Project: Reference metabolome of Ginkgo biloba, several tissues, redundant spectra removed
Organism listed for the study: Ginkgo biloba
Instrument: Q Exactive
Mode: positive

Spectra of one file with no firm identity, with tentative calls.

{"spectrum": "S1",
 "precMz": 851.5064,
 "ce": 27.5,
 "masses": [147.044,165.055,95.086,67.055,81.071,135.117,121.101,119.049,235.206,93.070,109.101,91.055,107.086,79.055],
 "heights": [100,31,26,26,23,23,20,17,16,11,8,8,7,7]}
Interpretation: Low-mass fragments fit 135.117 C10H15+, 121.101 C9H13+, 109.101 C8H13+, 107.086 C8H11+, 95.086 C7H11+, 93.070 C7H9+, 91.055 C7H7+, 81.071 C6H9+. Formula: undetermined. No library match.

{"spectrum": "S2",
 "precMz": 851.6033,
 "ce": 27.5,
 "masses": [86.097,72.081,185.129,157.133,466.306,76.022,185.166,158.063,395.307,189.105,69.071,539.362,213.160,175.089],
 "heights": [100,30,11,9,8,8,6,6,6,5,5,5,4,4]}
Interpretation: Low-mass fragments fit 157.133 C8H17N2O+, 86.097 C5H12N+. Commonly read as 86.097 (leucine or isoleucine immonium), though other structures fit. Formula: undetermined. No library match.

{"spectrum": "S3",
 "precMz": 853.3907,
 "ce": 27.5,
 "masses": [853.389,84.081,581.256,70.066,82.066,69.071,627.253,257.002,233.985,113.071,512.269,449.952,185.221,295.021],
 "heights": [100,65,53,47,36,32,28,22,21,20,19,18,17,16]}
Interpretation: Low-mass fragments fit 113.071 C5H9N2O+, 84.081 C5H10N+. Commonly read as 84.081 (lysine or pipecolate immonium), though other structures fit. Formula: undetermined. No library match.

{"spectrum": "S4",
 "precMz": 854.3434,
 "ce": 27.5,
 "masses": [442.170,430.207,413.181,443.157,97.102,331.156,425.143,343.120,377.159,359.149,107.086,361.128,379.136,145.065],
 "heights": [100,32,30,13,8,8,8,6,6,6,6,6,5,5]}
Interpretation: Low-mass fragments fit 107.086 C8H11+, 97.102 C7H13+. Formula: undetermined. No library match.

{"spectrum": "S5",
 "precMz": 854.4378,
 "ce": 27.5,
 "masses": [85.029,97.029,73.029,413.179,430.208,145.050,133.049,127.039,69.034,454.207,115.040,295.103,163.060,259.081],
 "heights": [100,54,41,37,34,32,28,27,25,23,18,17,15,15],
 "assignment": ["C4H5O2+","C5H5O2+","C3H5O2+","C30H23NO+•","C20H32NO9+","C6H9O4+","C5H9O4+","C6H7O3+","C4H5O+","C22H32NO9+","C5H7O3+","C11H19O9+","C6H11O5+","C11H15O7+"]}
Interpretation: Ion formula probably C39H68NO19+.

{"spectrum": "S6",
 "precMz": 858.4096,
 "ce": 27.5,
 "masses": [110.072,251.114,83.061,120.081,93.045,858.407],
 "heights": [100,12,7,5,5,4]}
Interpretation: Low-mass fragments fit 120.081 C8H10N+, 110.072 C5H8N3+, 83.061 C4H7N2+. Commonly read as 110.072 (histidine immonium), though other structures fit. Formula: undetermined. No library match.

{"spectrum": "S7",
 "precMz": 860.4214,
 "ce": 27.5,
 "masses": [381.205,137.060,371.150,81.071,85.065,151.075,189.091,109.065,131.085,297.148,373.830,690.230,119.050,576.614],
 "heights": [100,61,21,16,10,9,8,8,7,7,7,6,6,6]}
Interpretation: Low-mass fragments fit 131.085 C10H11+, 109.065 C7H9O+, 85.065 C5H9O+. Formula: undetermined. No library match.

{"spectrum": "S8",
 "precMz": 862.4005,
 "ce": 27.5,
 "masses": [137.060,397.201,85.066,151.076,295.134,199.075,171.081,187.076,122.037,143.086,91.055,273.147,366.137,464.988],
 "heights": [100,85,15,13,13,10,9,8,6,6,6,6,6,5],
 "assignment": ["C8H9O2+","C24H29O5+","C5H9O+","C9H11O2+","C19H19O3+","C13H11O2+","C12H11O+","C12H11O2+","","C11H11+","C7H7+","","",""]}
Interpretation: Ion formula probably C47H60NO14+.

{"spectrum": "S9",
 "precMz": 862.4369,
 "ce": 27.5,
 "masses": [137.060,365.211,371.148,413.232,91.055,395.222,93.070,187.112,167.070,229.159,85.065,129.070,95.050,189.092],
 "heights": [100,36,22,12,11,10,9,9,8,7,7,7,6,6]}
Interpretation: Low-mass fragments fit 129.070 C10H9+, 95.050 C6H7O+, 93.070 C7H9+, 91.055 C7H7+, 85.065 C5H9O+. Formula: undetermined. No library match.

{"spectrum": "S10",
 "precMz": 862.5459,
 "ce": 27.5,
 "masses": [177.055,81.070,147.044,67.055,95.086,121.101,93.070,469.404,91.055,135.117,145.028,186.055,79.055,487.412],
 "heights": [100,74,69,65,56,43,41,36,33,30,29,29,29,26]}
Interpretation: Low-mass fragments fit 135.117 C10H15+, 121.101 C9H13+, 95.086 C7H11+, 93.070 C7H9+, 91.055 C7H7+, 81.070 C6H9+. Commonly read as 91.055 (benzyl or tropylium), though other structures fit. Formula: undetermined. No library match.

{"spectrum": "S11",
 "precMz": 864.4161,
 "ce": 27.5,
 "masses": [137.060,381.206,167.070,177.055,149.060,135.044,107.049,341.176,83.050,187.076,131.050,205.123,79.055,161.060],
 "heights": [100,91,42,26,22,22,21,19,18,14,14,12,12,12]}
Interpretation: Low-mass fragments fit 107.049 C7H7O+. Formula: undetermined. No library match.

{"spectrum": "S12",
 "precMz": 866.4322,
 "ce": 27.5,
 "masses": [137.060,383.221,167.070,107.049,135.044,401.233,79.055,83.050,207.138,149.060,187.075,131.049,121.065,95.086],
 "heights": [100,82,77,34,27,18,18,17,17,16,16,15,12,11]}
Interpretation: Low-mass fragments fit 121.065 C8H9O+, 107.049 C7H7O+, 95.086 C7H11+, 83.050 C5H7O+. Formula: undetermined. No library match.

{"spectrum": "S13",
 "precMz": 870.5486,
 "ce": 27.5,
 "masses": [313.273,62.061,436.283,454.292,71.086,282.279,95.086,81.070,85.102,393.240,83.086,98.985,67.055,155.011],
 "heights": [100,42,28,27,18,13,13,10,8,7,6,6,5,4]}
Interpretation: Low-mass fragments fit 95.086 C7H11+, 85.102 C6H13+, 83.086 C6H11+, 81.070 C6H9+. Formula: undetermined. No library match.

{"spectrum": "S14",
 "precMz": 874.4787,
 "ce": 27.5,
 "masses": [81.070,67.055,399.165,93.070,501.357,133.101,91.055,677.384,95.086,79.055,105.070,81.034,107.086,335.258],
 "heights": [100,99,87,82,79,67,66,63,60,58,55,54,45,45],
 "assignment": ["C6H9+","C5H7+","C19H27O9+","C7H9+","C31H49O5+","C10H13+","C7H7+","","C7H11+","C6H7+","C8H9+","C5H5O+","C8H11+","C21H35O3+"]}
Interpretation: Ion formula probably C43H72NO17+.

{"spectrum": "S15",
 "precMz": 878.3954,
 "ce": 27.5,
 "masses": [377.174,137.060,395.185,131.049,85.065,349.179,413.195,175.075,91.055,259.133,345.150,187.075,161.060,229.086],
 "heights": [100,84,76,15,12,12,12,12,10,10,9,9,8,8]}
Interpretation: Low-mass fragments fit 91.055 C7H7+, 85.065 C5H9O+. Formula: undetermined. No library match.
